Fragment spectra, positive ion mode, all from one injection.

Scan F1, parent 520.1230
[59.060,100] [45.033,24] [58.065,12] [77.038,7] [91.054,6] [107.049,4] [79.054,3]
By mass alone: 91.054 C7H7+, 77.038 C6H5+, 59.060 C2H7N2+, 58.065 C3H8N+. RT 317 s.

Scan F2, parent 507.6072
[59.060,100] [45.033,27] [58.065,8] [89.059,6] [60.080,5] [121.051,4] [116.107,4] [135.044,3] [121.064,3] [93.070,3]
By mass alone: 89.059 C4H9O2+, 59.060 C2H7N2+, 58.065 C3H8N+. RT 317 s.

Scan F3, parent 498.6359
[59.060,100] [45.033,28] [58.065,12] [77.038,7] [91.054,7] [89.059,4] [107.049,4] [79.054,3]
By mass alone: 91.054 C7H7+, 77.038 C6H5+, 59.060 C2H7N2+, 58.065 C3H8N+. RT 318 s.

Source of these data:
Study organism: Water
Method: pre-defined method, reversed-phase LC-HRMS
Material: river water passive sampler extract
Tags: Network
